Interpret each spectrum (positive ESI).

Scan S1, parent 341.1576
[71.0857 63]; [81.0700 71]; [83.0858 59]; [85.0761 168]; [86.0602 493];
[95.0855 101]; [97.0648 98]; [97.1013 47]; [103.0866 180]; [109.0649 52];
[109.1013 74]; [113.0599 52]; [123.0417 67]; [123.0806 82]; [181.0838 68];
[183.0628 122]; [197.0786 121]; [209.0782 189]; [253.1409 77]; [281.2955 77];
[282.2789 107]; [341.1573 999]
Best ion formula, uncertain: C15H26NaO7+. A better scan would help confirm this. Estimated probability 0.69. tR 826 s.
Peak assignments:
- 71.0857 C5H11+
- 81.0700 C6H9+
- 83.0858 C6H11+
- 95.0855 C7H11+
- 97.0648 C6H9O+
- 97.1013 C7H13+
- 109.0649 C7H9O+
- 109.1013 C8H13+
- 113.0599 C6H9O2+
- 123.0417 C5H8NaO2+
- 123.0806 C8H11O+
- 181.0838 C8H14NaO3+
- 183.0628 C7H12NaO4+
- 197.0786 C8H14NaO4+
- 209.0782 C9H14NaO4+
- 253.1409 C12H22NaO4+ (loss of C3H4O3)
- 341.1573 C15H26NaO7+ (precursor)

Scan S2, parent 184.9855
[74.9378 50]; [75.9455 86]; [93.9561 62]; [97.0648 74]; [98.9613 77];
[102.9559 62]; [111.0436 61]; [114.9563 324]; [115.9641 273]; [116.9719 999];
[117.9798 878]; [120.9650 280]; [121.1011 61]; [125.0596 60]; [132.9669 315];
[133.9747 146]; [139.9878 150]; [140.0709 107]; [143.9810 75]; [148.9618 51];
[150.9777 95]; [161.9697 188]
Likely inorganic or metal-containing ion. Estimated probability 0.80. tR 826 s.

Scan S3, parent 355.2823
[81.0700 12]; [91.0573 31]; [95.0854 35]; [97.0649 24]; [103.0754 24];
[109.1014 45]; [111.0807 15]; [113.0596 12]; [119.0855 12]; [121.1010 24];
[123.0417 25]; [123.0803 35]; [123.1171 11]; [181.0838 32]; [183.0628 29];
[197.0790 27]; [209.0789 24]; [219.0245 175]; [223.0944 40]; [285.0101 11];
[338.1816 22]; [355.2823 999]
The ion is C19H40NaO4+. This ion alone may not settle the call. tR 827 s.

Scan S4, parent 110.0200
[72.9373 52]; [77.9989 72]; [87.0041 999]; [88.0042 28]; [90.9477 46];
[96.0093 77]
Likely magnesium adduct ion: MgC2H4N3O+. Estimated probability 0.92. tR 828 s.

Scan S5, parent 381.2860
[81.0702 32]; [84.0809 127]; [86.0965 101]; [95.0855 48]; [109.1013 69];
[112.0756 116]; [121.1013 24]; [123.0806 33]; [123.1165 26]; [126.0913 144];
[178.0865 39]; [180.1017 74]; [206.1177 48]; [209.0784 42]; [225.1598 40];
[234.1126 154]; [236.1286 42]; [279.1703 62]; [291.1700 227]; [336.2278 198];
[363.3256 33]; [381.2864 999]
Best ion formula, uncertain: C20H37N4O3+. A better scan would help confirm this. Estimated probability 0.71. tR 829 s.
Ranked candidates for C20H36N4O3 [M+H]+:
- CCCCN1C(=O)C(CC(=O)NCCCN(C)C)CC(C(=O)N(C)C)=C1C (0.25)
- something else (0.75)
Peak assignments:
- 81.0702 C6H9+
- 84.0809 C5H10N+
- 86.0965 C5H12N+
- 95.0855 C7H11+
- 109.1013 C8H13+
- 112.0756 C6H10NO+
- 121.1013 C9H13+
- 123.0806 C8H11O+
- 123.1165 C9H15+
- 126.0913 C7H12NO+
- 178.0865 C10H12NO2+
- 180.1017 C10H14NO2+
- 206.1177 C12H16NO2+
- 225.1598 C12H21N2O2+
- 236.1286 C13H18NO3+
- 279.1703 C15H23N2O3+
- 336.2278 C18H30N3O3+ (loss of C2H7N)
- 381.2864 C20H37N4O3+ (precursor)

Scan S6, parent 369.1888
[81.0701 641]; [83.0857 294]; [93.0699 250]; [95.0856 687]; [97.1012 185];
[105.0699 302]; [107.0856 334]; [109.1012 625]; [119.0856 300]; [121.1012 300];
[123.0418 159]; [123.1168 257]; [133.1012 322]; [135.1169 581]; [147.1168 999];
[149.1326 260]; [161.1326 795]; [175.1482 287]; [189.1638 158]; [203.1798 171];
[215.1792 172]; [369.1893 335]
Best ion formula, uncertain: C17H30NaO7+. A better scan would help confirm this. Estimated probability 0.71. tR 834 s.
Peak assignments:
- 81.0701 C6H9+
- 83.0857 C6H11+
- 93.0699 C7H9+
- 95.0856 C7H11+
- 97.1012 C7H13+
- 105.0699 C8H9+
- 107.0856 C8H11+
- 109.1012 C8H13+
- 119.0856 C9H11+
- 121.1012 C9H13+
- 123.0418 C5H8NaO2+
- 123.1168 C9H15+
- 133.1012 C10H13+
- 135.1169 C10H15+
- 147.1168 C11H15+
- 149.1326 C11H17+
- 161.1326 C12H17+
- 175.1482 C13H19+
- 189.1638 C14H21+
- 203.1798 C15H23+
- 215.1792 C16H23+
- 369.1893 C17H30NaO7+ (precursor)

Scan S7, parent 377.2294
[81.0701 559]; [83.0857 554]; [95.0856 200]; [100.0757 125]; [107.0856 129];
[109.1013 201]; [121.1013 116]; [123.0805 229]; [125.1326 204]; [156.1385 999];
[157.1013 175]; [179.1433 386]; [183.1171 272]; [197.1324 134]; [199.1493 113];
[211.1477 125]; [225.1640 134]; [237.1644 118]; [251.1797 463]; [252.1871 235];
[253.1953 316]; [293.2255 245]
By mass alone: 157.1013 C12H13+, 156.1385 C9H18NO+, 125.1326 C9H17+, 123.0805 C8H11O+, 121.1013 C9H13+, 109.1013 C8H13+, 107.0856 C8H11+, 100.0757 C5H10NO+, 95.0856 C7H11+, 83.0857 C6H11+, 81.0701 C6H9+. tR 839 s.

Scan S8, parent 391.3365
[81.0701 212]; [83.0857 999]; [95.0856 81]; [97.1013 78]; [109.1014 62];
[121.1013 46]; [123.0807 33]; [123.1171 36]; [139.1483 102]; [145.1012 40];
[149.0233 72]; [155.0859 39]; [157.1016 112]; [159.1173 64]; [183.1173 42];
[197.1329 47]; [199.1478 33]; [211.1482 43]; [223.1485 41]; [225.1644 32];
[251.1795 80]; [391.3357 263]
Best ion formula, uncertain: C29H43+. Estimated probability 0.78. tR 841 s.
Peak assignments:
- 81.0701 C6H9+
- 83.0857 C6H11+
- 95.0856 C7H11+
- 97.1013 C7H13+
- 109.1014 C8H13+
- 121.1013 C9H13+
- 139.1483 C10H19+
- 157.1016 C12H13+
- 159.1173 C12H15+
- 183.1173 C14H15+
- 197.1329 C15H17+
- 211.1482 C16H19+
- 223.1485 C17H19+
- 251.1795 C19H23+
- 391.3357 C29H43+ (precursor)

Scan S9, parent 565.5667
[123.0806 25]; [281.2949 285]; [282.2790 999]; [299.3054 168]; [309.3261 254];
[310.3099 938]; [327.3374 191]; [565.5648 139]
Likely N-[2-(hexadecanoylamino)ethyl]octadecanamide, CCCCCCCCCCCCCCCCCC(=O)NCCNC(=O)CCCCCCCCCCCCCCC or a close isomer (C36H72N2O2, [M+H]+). Estimated probability 0.73. tR 842 s.
Ranked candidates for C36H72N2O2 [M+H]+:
- N-[2-(hexadecanoylamino)ethyl]octadecanamide, CCCCCCCCCCCCCCCCCC(=O)NCCNC(=O)CCCCCCCCCCCCCCC (0.73)
- something else (0.27)
Peak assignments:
- 281.2949 C18H37N2+
- 282.2790 C18H36NO+
- 299.3054 C18H39N2O+
- 309.3261 C20H41N2+
- 310.3099 C20H40NO+
- 327.3374 C20H43N2O+
- 565.5648 C36H73N2O2+ (precursor)

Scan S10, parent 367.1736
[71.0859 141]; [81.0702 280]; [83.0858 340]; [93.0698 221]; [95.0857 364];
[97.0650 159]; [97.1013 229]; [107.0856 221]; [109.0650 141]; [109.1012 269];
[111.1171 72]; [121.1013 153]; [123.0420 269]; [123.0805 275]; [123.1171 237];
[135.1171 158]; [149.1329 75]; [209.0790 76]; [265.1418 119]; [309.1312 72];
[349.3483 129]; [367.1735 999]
Best ion formula, uncertain: C17H28NaO7+. This spectrum alone may not be enough to confirm it. Estimated probability 0.55. tR 844 s.
Peak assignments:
- 71.0859 C5H11+
- 81.0702 C6H9+
- 83.0858 C6H11+
- 93.0698 C7H9+
- 95.0857 C7H11+
- 97.0650 C6H9O+
- 97.1013 C7H13+
- 107.0856 C8H11+
- 109.0650 C7H9O+
- 109.1012 C8H13+
- 111.1171 C8H15+
- 121.1013 C9H13+
- 123.0420 C5H8NaO2+
- 123.0805 C8H11O+
- 123.1171 C9H15+
- 135.1171 C10H15+
- 149.1329 C11H17+
- 209.0790 C9H14NaO4+
- 265.1418 C13H22NaO4+
- 309.1312 C14H22NaO6+ (loss of C3H6O)
- 367.1735 C17H28NaO7+ (precursor)

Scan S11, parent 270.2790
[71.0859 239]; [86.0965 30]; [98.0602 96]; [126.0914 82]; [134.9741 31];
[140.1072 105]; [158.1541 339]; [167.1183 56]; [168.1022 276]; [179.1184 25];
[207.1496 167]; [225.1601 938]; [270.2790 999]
By mass alone: 158.1541 C9H20NO+, 71.0859 C5H11+. tR 845 s.

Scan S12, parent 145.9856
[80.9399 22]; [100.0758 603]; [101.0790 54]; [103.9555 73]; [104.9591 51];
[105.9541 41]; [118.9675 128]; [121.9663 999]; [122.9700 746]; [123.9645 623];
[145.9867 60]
Likely inorganic or metal-containing ion. Estimated probability 0.80. tR 845 s.

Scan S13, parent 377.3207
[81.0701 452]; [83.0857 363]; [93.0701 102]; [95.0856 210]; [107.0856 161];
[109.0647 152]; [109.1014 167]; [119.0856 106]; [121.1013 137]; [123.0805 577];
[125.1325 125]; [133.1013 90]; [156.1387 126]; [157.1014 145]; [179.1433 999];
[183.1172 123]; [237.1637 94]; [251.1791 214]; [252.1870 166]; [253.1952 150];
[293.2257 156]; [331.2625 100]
The ion is C28H41+. A better scan would help confirm this. Estimated probability 0.91. tR 846 s.
Ranked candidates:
- CC(C)C(C)C=CC(C)C1CCC2C3=CC=C4C=CCCC4(C)C3=CCC21C as [M+H]+ (0.08)
- 1alpha-hydroxyvitamin D2, C=C1C(=CC=C2CCCC3(C)C2CCC3C(C)C=CC(C)C(C)C)CC(O)CC1O as [M+H-2H2O]+ (0.03)
- something else (0.89)
Peak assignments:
- 81.0701 C6H9+
- 83.0857 C6H11+
- 93.0701 C7H9+
- 95.0856 C7H11+
- 107.0856 C8H11+
- 109.1014 C8H13+
- 119.0856 C9H11+
- 121.1013 C9H13+
- 125.1325 C9H17+
- 133.1013 C10H13+
- 157.1014 C12H13+
- 183.1172 C14H15+
- 237.1637 C18H21+
- 251.1791 C19H23+
- 252.1870 C19H24+•
- 253.1952 C19H25+
- 293.2257 C22H29+ (loss of C6H12)

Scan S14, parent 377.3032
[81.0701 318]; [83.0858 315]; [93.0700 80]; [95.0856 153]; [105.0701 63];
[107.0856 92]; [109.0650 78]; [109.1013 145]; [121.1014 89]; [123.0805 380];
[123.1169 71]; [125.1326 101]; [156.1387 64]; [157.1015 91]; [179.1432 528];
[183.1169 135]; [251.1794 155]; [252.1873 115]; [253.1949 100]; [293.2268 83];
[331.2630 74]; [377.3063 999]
Best ion formula, uncertain: C24H41O3+. Estimated probability 0.76. tR 848 s.
Peak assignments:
- 81.0701 C6H9+
- 83.0858 C6H11+
- 93.0700 C7H9+
- 95.0856 C7H11+
- 105.0701 C8H9+
- 107.0856 C8H11+
- 109.0650 C7H9O+
- 109.1013 C8H13+
- 121.1014 C9H13+
- 123.0805 C8H11O+
- 123.1169 C9H15+
- 125.1326 C9H17+
- 157.1015 C12H13+
- 179.1432 C12H19O+
- 183.1169 C14H15+
- 293.2268 C22H29+ (loss of C2H12O3)
- 331.2630 C22H35O2+ (loss of C2H6O)
- 377.3063 C24H41O3+ (precursor)

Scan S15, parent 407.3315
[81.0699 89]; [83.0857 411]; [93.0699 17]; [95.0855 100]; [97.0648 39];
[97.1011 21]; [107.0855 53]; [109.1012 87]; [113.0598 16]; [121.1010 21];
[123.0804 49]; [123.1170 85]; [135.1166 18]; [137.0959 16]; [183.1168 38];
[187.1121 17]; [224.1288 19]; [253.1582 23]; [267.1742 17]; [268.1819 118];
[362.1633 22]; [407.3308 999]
Formula candidates: C29H43O+, score 0.76. Assuming C29H43O+: fragments: 267.1742 C19H23O+, 253.1582 C18H21O+, 187.1121 C13H15O+, 183.1168 C14H15+, 135.1166 C10H15+, 123.1170 C9H15+, 123.0804 C8H11O+, 121.1010 C9H13+, 109.1012 C8H13+, 107.0855 C8H11+, 97.1011 C7H13+, 97.0648 C6H9O+, 95.0855 C7H11+, 93.0699 C7H9+, 83.0857 C6H11+, 81.0699 C6H9+. tR 849 s.

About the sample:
Acquired on: Q Exactive
Sample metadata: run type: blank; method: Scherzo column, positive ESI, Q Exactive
Project: Tomato Endophyte Positive Mode
Accession: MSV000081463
